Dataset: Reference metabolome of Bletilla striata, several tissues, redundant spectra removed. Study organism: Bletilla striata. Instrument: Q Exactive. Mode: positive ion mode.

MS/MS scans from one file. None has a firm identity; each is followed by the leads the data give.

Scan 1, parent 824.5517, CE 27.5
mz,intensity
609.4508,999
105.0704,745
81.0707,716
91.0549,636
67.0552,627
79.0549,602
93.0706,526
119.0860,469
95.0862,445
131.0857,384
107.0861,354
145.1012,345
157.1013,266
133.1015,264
Tentative composition C45H78NO12+.
Fragment ions: 67.0552 = C5H7+ | 79.0549 = C6H7+ | 81.0707 = C6H9+ | 91.0549 = C7H7+ | 93.0706 = C7H9+ | 95.0862 = C7H11+ | 105.0704 = C8H9+ | 107.0861 = C8H11+ | 119.0860 = C9H11+ | 131.0857 = C10H11+ | 133.1015 = C10H13+ | 145.1012 = C11H13+ | 157.1013 = C12H13+

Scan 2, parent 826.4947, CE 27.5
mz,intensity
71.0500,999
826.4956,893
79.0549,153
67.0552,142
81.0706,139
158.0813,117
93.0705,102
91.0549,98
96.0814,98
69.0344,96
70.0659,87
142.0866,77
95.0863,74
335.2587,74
Fragments with one fitting formula: 158.0813 C7H12NO3+, 142.0866 C7H12NO2+, 96.0814 C6H10N+, 95.0863 C7H11+, 93.0705 C7H9+, 91.0549 C7H7+, 81.0706 C6H9+, 79.0549 C6H7+. No confident formula. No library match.

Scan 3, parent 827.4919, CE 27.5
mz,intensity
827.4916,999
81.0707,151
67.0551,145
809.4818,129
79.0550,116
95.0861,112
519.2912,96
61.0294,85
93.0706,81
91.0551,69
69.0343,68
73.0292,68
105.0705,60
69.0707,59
Ion C45H72NaO12+, likely [M+Na]+ of C45H72O12; structure open.
Fragment ions: 61.0294 = C2H5O2+ | 67.0551 = C5H7+ | 69.0343 = C4H5O+ | 69.0707 = C5H9+ | 73.0292 = C3H5O2+ | 79.0550 = C6H7+ | 81.0707 = C6H9+ | 91.0551 = C7H7+ | 93.0706 = C7H9+ | 95.0861 = C7H11+ | 105.0705 = C8H9+ | 809.4818 = C45H70NaO11+ (loss of H2O) | 827.4916 = C45H72NaO12+ precursor

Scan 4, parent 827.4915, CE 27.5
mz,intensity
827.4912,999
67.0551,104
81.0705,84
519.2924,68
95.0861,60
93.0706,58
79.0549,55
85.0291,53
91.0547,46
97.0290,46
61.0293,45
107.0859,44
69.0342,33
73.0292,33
Ion C45H72NaO12+, likely [M+Na]+ of C45H72O12; structure open.
Fragment ions: 61.0293 = C2H5O2+ | 67.0551 = C5H7+ | 69.0342 = C4H5O+ | 73.0292 = C3H5O2+ | 79.0549 = C6H7+ | 81.0705 = C6H9+ | 85.0291 = C4H5O2+ | 91.0547 = C7H7+ | 93.0706 = C7H9+ | 95.0861 = C7H11+ | 97.0290 = C5H5O2+ | 107.0859 = C8H11+ | 827.4912 = C45H72NaO12+ precursor

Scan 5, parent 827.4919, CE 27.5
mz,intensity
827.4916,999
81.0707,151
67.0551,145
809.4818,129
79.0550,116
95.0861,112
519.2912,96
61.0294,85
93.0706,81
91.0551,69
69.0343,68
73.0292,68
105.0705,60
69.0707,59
Ion C45H72NaO12+, likely [M+Na]+ of C45H72O12; structure open.
Fragment ions: 61.0294 = C2H5O2+ | 67.0551 = C5H7+ | 69.0343 = C4H5O+ | 69.0707 = C5H9+ | 73.0292 = C3H5O2+ | 79.0550 = C6H7+ | 81.0707 = C6H9+ | 91.0551 = C7H7+ | 93.0706 = C7H9+ | 95.0861 = C7H11+ | 105.0705 = C8H9+ | 809.4818 = C45H70NaO11+ (loss of H2O) | 827.4916 = C45H72NaO12+ precursor

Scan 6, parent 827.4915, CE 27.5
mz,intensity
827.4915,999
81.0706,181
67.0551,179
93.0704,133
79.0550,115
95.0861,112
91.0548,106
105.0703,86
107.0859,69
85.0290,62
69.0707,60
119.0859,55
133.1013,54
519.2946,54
Ion C45H72NaO12+, likely [M+Na]+ of C45H72O12; structure open.
Fragment ions: 67.0551 = C5H7+ | 69.0707 = C5H9+ | 79.0550 = C6H7+ | 81.0706 = C6H9+ | 85.0290 = C4H5O2+ | 91.0548 = C7H7+ | 93.0704 = C7H9+ | 95.0861 = C7H11+ | 105.0703 = C8H9+ | 107.0859 = C8H11+ | 119.0859 = C9H11+ | 133.1013 = C10H13+ | 519.2946 = C27H44NaO8+ | 827.4915 = C45H72NaO12+ precursor

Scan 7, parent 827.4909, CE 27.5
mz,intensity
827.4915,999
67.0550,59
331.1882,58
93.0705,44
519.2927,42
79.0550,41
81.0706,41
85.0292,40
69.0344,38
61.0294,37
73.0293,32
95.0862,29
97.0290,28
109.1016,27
Ion C45H72NaO12+, likely [M+Na]+ of C45H72O12; structure open.
Fragment ions: 61.0294 = C2H5O2+ | 67.0550 = C5H7+ | 69.0344 = C4H5O+ | 73.0293 = C3H5O2+ | 79.0550 = C6H7+ | 81.0706 = C6H9+ | 85.0292 = C4H5O2+ | 93.0705 = C7H9+ | 95.0862 = C7H11+ | 97.0290 = C5H5O2+ | 109.1016 = C8H13+ | 331.1882 = C18H28NaO4+ | 827.4915 = C45H72NaO12+ precursor

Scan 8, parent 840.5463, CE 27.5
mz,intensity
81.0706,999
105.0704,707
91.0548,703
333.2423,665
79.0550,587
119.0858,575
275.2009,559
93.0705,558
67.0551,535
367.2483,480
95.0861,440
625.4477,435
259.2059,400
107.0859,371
Fragments with one fitting formula: 119.0858 C9H11+, 107.0859 C8H11+, 105.0704 C8H9+, 95.0861 C7H11+, 93.0705 C7H9+, 91.0548 C7H7+, 81.0706 C6H9+. No confident formula. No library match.

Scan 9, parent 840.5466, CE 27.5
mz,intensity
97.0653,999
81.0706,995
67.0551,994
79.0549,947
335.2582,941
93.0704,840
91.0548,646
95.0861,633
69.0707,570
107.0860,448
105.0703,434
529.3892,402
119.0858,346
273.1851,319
Fragments with one fitting formula: 119.0858 C9H11+, 107.0860 C8H11+, 105.0703 C8H9+, 97.0653 C6H9O+, 95.0861 C7H11+, 93.0704 C7H9+, 91.0548 C7H7+, 81.0706 C6H9+, 79.0549 C6H7+. No confident formula. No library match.

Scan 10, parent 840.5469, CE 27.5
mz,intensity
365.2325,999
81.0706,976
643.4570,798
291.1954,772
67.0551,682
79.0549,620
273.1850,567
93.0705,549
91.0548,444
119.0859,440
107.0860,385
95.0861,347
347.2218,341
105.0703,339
Fragments with one fitting formula: 119.0859 C9H11+, 107.0860 C8H11+, 105.0703 C8H9+, 95.0861 C7H11+, 93.0705 C7H9+, 91.0548 C7H7+, 81.0706 C6H9+, 79.0549 C6H7+. No confident formula. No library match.

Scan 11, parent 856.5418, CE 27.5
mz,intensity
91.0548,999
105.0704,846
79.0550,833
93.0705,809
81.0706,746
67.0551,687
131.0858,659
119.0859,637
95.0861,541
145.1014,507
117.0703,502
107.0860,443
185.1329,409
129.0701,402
Fragments with one fitting formula: 145.1014 C11H13+, 131.0858 C10H11+, 129.0701 C10H9+, 119.0859 C9H11+, 117.0703 C9H9+, 107.0860 C8H11+, 105.0704 C8H9+, 95.0861 C7H11+, 93.0705 C7H9+, 91.0548 C7H7+, 81.0706 C6H9+, 79.0550 C6H7+. No confident formula. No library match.

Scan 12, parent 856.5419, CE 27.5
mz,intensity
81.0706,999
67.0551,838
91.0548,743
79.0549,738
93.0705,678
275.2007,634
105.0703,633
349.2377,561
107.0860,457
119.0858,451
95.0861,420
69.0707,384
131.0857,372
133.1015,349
Fragments with one fitting formula: 133.1015 C10H13+, 131.0857 C10H11+, 119.0858 C9H11+, 107.0860 C8H11+, 105.0703 C8H9+, 95.0861 C7H11+, 93.0705 C7H9+, 91.0548 C7H7+, 81.0706 C6H9+, 79.0549 C6H7+. No confident formula. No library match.

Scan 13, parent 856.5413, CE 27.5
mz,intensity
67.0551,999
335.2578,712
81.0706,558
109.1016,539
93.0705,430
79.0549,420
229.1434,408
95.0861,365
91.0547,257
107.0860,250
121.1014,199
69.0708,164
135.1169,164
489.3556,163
Fragments with one fitting formula: 135.1169 C10H15+, 121.1014 C9H13+, 109.1016 C8H13+, 107.0860 C8H11+, 95.0861 C7H11+, 93.0705 C7H9+, 91.0547 C7H7+, 81.0706 C6H9+, 79.0549 C6H7+. No confident formula. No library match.

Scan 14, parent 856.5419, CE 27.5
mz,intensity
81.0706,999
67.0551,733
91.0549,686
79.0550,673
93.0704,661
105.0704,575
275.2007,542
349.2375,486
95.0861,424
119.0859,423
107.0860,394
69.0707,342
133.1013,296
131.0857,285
Fragments with one fitting formula: 133.1013 C10H13+, 131.0857 C10H11+, 119.0859 C9H11+, 107.0860 C8H11+, 105.0704 C8H9+, 95.0861 C7H11+, 93.0704 C7H9+, 91.0549 C7H7+, 81.0706 C6H9+, 79.0550 C6H7+. No confident formula. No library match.

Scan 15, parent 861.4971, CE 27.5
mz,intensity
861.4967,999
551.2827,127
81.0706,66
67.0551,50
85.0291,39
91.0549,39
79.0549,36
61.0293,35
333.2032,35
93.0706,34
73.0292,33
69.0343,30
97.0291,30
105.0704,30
Fragments with one fitting formula: 105.0704 C8H9+, 97.0291 C5H5O2+, 93.0706 C7H9+, 91.0549 C7H7+, 85.0291 C4H5O2+, 81.0706 C6H9+, 79.0549 C6H7+. No confident formula. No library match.

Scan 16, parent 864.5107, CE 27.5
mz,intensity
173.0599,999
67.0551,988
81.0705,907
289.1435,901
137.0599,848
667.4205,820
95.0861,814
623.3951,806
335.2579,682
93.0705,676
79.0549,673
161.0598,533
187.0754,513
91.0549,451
Fragments with one fitting formula: 95.0861 C7H11+, 93.0705 C7H9+, 91.0549 C7H7+, 81.0705 C6H9+, 79.0549 C6H7+. No confident formula. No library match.

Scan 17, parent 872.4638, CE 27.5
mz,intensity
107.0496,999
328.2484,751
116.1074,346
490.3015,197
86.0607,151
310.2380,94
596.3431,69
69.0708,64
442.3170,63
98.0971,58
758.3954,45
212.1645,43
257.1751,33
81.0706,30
Tentative composition C43H70NO17+.
Fragment ions: 69.0708 = C5H9+ | 86.0607 = C4H8NO+ | 98.0971 = C6H12N+ | 107.0496 = C7H7O+ | 116.1074 = C6H14NO+ | 212.1645 = C12H22NO2+ | 310.2380 = C18H32NO3+ | 328.2484 = C18H34NO4+ | 442.3170 = C24H44NO6+ | 490.3015 = C24H44NO9+ | 596.3431 = C31H50NO10+

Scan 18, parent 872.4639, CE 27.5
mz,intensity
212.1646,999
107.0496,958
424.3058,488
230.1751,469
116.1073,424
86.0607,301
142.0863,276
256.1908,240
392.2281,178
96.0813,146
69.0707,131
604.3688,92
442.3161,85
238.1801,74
Ion C43H70NO17+, likely [M+H]+ of C43H69NO17; structure open.
Fragment ions: 69.0707 = C5H9+ | 86.0607 = C4H8NO+ | 96.0813 = C6H10N+ | 107.0496 = C7H7O+ | 116.1073 = C6H14NO+ | 142.0863 = C7H12NO2+ | 212.1646 = C12H22NO2+ | 230.1751 = C12H24NO3+ | 238.1801 = C14H24NO2+ | 256.1908 = C14H26NO3+ | 392.2281 = C18H34NO8+ | 424.3058 = C24H42NO5+

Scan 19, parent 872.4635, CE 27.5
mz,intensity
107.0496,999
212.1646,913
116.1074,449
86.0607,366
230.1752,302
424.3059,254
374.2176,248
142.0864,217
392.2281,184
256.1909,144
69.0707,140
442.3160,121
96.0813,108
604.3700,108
Ion C43H70NO17+, likely [M+H]+ of C43H69NO17; structure open.
Fragment ions: 69.0707 = C5H9+ | 86.0607 = C4H8NO+ | 96.0813 = C6H10N+ | 107.0496 = C7H7O+ | 116.1074 = C6H14NO+ | 142.0864 = C7H12NO2+ | 212.1646 = C12H22NO2+ | 230.1752 = C12H24NO3+ | 256.1909 = C14H26NO3+ | 374.2176 = C18H32NO7+ | 392.2281 = C18H34NO8+ | 424.3059 = C24H42NO5+ | 604.3700 = C30H54NO11+

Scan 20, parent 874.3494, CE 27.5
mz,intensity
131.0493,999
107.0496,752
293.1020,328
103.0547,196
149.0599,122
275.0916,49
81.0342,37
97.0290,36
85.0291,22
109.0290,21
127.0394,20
Fragments with one fitting formula: 107.0496 C7H7O+, 103.0547 C8H7+. No confident formula. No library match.

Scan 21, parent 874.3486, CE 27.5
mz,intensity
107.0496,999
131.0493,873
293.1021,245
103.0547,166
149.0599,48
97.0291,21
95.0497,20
Fragments with one fitting formula: 107.0496 C7H7O+, 103.0547 C8H7+. No confident formula. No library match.

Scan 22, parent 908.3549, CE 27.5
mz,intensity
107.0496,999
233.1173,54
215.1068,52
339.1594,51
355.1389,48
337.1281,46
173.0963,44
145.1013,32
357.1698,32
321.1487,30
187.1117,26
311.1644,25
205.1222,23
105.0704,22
Ion C43H58NO20+, likely [M+NH4]+ of C43H54O20; structure open.
Fragment ions: 107.0496 = C7H7O+ | 173.0963 = C12H13O+ | 215.1068 = C14H15O2+ | 233.1173 = C14H17O3+ | 339.1594 = C21H23O4+ | 355.1389 = C17H23O8+

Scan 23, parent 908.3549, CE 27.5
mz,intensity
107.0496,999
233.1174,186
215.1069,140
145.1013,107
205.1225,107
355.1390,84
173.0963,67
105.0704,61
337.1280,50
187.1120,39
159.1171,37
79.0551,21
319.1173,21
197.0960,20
Ion C43H58NO20+, likely [M+NH4]+ of C43H54O20; structure open.
Fragment ions: 105.0704 = C8H9+ | 107.0496 = C7H7O+ | 145.1013 = C11H13+ | 173.0963 = C12H13O+ | 205.1225 = C13H17O2+ | 215.1069 = C14H15O2+ | 233.1174 = C14H17O3+ | 355.1390 = C17H23O8+

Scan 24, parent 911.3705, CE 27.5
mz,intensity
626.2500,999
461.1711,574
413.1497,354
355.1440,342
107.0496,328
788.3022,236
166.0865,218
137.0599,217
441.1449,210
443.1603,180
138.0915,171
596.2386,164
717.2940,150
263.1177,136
Fragments with one fitting formula: 138.0915 C8H12NO+, 107.0496 C7H7O+. No confident formula. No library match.

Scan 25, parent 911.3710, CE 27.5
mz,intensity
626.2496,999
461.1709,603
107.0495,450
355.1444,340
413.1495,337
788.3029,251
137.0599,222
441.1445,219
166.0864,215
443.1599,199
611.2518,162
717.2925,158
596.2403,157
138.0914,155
Fragments with one fitting formula: 138.0914 C8H12NO+, 107.0495 C7H7O+. No confident formula. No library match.

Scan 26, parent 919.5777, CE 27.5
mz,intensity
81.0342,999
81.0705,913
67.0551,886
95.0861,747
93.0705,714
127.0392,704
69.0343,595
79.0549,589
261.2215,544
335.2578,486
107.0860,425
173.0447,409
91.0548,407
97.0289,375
Fragments with one fitting formula: 127.0392 C6H7O3+, 107.0860 C8H11+, 97.0289 C5H5O2+, 95.0861 C7H11+, 93.0705 C7H9+, 91.0548 C7H7+, 81.0705 C6H9+, 81.0342 C5H5O+, 79.0549 C6H7+. No confident formula. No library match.

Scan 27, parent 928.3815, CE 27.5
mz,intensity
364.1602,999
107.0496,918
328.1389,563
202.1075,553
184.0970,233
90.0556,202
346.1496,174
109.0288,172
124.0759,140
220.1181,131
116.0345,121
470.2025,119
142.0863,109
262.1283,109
Tentative composition C43H62NO21+.
Fragment ions: 90.0556 = C3H8NO2+ | 107.0496 = C7H7O+ | 109.0288 = C6H5O2+ | 116.0345 = C4H6NO3+ | 124.0759 = C7H10NO+ | 142.0863 = C7H12NO2+ | 184.0970 = C9H14NO3+ | 202.1075 = C9H16NO4+ | 220.1181 = C9H18NO5+ | 346.1496 = C15H24NO8+ | 364.1602 = C15H26NO9+ | 470.2025 = C22H32NO10+
